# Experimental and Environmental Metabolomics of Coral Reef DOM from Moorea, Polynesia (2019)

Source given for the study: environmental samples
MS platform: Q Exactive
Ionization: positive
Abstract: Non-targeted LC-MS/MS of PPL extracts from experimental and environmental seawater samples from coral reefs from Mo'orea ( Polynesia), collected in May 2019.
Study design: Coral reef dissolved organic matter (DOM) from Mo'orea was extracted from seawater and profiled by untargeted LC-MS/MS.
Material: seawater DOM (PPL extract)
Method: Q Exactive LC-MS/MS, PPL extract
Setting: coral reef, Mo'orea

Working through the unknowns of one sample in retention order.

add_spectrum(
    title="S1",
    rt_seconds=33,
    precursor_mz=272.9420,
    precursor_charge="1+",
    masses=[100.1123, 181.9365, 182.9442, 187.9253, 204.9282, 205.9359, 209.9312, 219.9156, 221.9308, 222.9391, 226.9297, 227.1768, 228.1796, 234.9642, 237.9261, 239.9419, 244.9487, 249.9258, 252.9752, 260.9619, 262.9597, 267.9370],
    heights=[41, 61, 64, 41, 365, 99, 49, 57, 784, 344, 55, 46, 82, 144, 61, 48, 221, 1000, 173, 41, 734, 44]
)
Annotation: Reads as inorganic or metal-containing ion. Confidence 0.80.

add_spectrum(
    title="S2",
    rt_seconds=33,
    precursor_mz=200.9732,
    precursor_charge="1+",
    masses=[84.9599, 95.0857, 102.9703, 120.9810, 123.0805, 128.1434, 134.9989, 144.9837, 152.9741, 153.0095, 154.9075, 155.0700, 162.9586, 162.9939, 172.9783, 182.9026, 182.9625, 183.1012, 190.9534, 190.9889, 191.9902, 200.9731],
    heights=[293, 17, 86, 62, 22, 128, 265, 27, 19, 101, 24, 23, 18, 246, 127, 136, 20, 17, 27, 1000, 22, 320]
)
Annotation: Reads as calcium adduct ion (CaC8H3NO3+). Confidence 0.93.

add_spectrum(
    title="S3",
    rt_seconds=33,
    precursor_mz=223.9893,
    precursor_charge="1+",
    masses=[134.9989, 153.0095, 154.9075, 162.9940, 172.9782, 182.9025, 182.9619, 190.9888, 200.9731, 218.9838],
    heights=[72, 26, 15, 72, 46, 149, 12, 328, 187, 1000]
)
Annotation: Reads as metal adduct ion. Confidence 0.58.

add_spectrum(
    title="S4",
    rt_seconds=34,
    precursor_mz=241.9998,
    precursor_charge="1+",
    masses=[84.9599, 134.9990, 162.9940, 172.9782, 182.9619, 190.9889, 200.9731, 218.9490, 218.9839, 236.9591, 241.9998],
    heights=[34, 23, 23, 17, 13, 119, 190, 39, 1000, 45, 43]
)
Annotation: Reads as inorganic or metal-containing ion. Confidence 0.80.

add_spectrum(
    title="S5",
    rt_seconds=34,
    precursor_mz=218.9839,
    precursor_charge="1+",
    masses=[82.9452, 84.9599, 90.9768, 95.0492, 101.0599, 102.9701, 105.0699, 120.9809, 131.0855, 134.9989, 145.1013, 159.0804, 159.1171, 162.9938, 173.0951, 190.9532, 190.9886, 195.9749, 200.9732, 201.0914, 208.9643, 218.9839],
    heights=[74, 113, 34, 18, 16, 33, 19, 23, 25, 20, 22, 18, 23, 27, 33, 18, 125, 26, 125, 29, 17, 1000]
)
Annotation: Reads as inorganic or metal-containing ion. A better scan would help confirm this. Confidence 0.78.

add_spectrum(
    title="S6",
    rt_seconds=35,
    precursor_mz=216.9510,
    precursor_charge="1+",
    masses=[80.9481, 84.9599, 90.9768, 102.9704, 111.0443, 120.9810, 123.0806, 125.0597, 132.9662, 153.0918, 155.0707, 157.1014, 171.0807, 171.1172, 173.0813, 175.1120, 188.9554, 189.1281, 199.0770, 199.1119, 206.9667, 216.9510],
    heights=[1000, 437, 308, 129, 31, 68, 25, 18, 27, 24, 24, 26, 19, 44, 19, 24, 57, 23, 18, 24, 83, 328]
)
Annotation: Reads as inorganic or metal-containing ion. Confidence 0.80.

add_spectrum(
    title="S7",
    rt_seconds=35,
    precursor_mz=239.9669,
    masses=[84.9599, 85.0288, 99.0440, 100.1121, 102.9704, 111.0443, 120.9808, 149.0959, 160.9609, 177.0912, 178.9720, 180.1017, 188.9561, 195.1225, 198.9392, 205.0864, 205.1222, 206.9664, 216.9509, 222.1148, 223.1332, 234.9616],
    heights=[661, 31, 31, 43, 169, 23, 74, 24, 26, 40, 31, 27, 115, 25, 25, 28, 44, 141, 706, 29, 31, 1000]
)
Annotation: Reads as inorganic or metal-containing ion. Confidence 0.80.

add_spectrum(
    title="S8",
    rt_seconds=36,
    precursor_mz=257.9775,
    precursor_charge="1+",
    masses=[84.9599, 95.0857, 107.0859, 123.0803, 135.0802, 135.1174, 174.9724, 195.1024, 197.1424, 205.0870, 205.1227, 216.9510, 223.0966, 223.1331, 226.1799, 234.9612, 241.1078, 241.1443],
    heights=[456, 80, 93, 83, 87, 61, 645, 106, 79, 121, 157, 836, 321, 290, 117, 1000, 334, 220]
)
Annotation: Reads as inorganic or metal-containing ion. Confidence 0.80.

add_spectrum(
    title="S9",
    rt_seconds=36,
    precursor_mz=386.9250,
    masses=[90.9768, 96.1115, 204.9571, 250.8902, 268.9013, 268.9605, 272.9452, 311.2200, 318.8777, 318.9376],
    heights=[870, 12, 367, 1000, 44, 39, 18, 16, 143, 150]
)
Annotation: Reads as inorganic or metal-containing ion. Confidence 0.80.

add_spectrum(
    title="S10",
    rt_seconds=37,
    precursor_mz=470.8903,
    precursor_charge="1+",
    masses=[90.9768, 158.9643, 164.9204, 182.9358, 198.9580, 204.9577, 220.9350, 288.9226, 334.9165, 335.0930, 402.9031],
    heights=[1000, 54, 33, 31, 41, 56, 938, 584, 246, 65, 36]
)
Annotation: Reads as inorganic or metal-containing ion. Confidence 0.80.

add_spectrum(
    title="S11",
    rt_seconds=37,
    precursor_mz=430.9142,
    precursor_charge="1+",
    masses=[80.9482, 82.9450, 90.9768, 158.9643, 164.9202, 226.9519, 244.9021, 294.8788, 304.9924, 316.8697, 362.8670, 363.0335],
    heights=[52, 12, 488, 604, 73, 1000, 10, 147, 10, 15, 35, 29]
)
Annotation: Reads as salt cluster ion (C6H6O12Na7+). Confidence 0.84.

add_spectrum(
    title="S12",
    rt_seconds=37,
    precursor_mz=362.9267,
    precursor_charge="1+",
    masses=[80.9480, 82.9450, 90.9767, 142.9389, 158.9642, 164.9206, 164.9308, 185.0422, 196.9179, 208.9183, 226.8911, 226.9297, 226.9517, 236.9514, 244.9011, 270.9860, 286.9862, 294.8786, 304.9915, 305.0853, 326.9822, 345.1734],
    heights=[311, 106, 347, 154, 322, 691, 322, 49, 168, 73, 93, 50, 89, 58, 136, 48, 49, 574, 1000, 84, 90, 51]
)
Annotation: Reads as inorganic or metal-containing ion. Confidence 0.80.

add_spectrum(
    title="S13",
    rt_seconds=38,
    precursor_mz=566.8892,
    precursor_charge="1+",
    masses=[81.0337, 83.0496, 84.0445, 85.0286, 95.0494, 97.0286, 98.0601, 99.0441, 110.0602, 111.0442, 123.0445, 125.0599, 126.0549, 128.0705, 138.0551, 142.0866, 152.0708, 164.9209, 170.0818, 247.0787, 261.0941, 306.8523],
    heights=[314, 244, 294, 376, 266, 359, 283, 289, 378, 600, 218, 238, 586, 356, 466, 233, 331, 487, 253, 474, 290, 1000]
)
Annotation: Reads as inorganic or metal-containing ion. A better scan would help confirm this. Confidence 0.78.

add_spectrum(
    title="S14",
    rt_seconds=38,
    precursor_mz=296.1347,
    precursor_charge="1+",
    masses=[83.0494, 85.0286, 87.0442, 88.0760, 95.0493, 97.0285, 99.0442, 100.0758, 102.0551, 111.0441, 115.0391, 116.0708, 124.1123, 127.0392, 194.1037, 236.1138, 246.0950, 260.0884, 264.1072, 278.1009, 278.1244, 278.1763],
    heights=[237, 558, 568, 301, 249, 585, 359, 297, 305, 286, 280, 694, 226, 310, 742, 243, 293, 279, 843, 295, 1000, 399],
    ann=["C5H7O+", "C4H5O2+", "C4H7O2+", "C4H10NO+", "C6H7O+", "C5H5O2+", "C5H7O2+", "C5H10NO+", "C4H8NO2+", "C6H7O2+", "C5H7O3+", "C5H10NO2+", "C8H14N+", "C6H7O3+", "", "C9H18NO6+ loss of C2H4O2", "", "C11H16O7+•", "C10H18NO7+ loss of CH4O", "", "C11H20NO7+ loss of H2O", ""]
)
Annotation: C11H22NO8+; most likely C11H21NO8 as [M+H]+. No structure assigned. A better scan would help confirm this. Confidence 0.72.

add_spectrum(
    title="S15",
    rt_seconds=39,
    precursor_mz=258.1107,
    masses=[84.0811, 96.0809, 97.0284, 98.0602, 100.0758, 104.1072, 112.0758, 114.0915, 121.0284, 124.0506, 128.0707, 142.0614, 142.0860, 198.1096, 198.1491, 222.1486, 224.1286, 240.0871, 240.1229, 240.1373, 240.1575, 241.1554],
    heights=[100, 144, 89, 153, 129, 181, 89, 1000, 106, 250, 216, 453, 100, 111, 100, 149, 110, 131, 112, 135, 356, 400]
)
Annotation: Tentative composition C8H21NO6P+. A better scan would help confirm this.

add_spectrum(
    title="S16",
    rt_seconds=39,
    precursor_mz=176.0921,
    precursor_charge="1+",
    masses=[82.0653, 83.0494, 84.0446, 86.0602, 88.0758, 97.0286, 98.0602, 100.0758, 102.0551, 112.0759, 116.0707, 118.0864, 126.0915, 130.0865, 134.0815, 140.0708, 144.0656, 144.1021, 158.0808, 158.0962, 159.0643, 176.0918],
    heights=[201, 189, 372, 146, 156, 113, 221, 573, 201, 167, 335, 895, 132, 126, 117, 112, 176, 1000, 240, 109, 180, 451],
    ann=["C5H8N+ loss of C2H6O4", "C5H7O+ loss of C2H7NO3", "C4H6NO+ loss of C3H8O3", "C4H8NO+ loss of C3H6O3", "C4H10NO+ loss of C3H4O3", "C5H5O2+ loss of C2H9NO2", "C5H8NO+ loss of C2H6O3", "C5H10NO+ loss of C2H4O3", "C4H8NO2+ loss of C3H6O2", "C6H10NO+ loss of CH2O2 + H2O", "C5H10NO2+ loss of C2H4O2", "C5H12NO2+ loss of C2H2O2", "", "C6H12NO2+ loss of CH2O2", "C5H12NO3+ loss of C2H2O", "C7H10NO2+ loss of 2 H2O", "C6H10NO3+ loss of CH4O", "", "C7H12NO3+ loss of H2O", "", "C7H11O4+ loss of NH3", "precursor"]
)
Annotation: The ion is C7H14NO4+. Confidence 1.00.

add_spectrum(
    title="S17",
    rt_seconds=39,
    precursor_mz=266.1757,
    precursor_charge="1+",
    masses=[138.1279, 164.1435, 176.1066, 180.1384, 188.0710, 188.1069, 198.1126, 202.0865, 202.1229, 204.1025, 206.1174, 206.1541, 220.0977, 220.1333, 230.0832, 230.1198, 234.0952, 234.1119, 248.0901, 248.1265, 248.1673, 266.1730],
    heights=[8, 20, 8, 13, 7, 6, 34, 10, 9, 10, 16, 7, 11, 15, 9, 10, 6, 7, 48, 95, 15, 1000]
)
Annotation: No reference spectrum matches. No confident formula. Mass differences fit C2H6O to 220.1333, C5H8 to 198.1126. Low-mass fragments fit 164.1435 C11H18N+, 138.1279 C9H16N+.

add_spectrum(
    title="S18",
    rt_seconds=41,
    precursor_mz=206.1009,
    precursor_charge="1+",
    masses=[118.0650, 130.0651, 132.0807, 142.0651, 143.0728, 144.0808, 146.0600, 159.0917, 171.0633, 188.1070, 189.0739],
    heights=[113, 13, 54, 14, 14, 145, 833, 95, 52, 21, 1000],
    ann=["C8H8N+ loss of C4H8S", "", "C9H10N+ loss of C3H6S", "", "", "C10H10N+ loss of C2H6S", "", "", "", "", "C12H13S+ loss of NH3"]
)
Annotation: C12H16NS+; most likely C12H15NS as [M+H]+. No structure assigned. Confidence 0.75.

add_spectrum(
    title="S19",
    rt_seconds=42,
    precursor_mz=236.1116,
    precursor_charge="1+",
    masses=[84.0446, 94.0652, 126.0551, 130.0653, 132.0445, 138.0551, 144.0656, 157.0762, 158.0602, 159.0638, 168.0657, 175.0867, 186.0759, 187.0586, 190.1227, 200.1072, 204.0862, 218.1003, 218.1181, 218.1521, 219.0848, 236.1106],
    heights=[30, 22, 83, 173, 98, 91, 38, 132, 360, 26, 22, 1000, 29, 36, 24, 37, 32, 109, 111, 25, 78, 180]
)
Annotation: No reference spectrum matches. No confident formula. Mass differences fit H2O to 218.1003. Low-mass fragments fit 130.0653 C9H8N+.

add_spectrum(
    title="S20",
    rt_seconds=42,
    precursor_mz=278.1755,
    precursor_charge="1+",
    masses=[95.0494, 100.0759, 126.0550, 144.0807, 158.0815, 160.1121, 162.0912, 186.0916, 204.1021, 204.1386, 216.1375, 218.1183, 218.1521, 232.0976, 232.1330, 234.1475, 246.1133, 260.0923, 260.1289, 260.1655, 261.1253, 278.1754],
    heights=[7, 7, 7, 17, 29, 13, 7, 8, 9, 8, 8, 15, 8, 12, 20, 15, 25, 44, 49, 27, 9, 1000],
    ann=["C6H7O+", "C5H10NO+", "C6H8NO2+", "C10H10N+", "C7H12NO3+", "C11H14N+", "C10H12NO+", "", "C12H14NO2+ loss of C4H10O", "C13H18NO+ loss of C3H6O2", "C14H18NO+ loss of C2H6O2", "C13H16NO2+ loss of C3H8O", "", "", "C14H18NO2+ loss of C2H6O", "", "", "", "", "C16H22NO2+ loss of H2O", "", "precursor"]
)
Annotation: Tentative composition C16H24NO3+. Confidence 0.85.

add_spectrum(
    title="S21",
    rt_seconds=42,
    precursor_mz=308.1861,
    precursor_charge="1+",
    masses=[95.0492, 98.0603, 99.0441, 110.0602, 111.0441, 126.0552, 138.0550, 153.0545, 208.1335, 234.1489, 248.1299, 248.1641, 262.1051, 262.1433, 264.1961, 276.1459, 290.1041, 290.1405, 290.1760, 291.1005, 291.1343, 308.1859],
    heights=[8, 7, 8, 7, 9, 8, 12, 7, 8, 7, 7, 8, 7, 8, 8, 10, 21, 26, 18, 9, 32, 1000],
    ann=["C6H7O+", "C5H8NO+", "C5H7O2+", "C6H8NO+", "C6H7O2+", "C6H8NO2+", "C7H8NO2+", "C8H9O3+", "C12H18NO2+", "C14H20NO2+ loss of C3H6O2", "", "C15H22NO2+ loss of C2H4O2", "", "C15H20NO3+ loss of C2H6O", "C16H26NO2+ loss of CO2", "", "", "", "C17H24NO3+ loss of H2O", "", "", "precursor"]
)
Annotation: The ion is C17H26NO4+. A better scan would help confirm this. Confidence 0.94.

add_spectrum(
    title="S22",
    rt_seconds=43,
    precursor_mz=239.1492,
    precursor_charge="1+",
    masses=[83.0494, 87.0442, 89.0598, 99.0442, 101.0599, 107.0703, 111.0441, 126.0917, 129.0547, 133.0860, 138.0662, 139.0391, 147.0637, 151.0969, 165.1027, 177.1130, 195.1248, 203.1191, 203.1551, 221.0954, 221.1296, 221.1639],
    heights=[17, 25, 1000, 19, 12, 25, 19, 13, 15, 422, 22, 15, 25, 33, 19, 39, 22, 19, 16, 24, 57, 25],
    ann=["", "", "C4H9O2+ from *CCOCCO", "", "", "", "", "", "", "C6H13O3+ from *CCOCCOCCO", "", "", "", "", "", "", "", "", "", "", "", ""]
)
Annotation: Likely pentaethylene glycol, OCCOCCOCCOCCOCCO (C10H22O6, [M+H]+). Confidence 0.83.
Candidates for C10H22O6 [M+H]+, with the chance of each: pentaethylene glycol, OCCOCCOCCOCCOCCO (0.83); none of these (0.17)
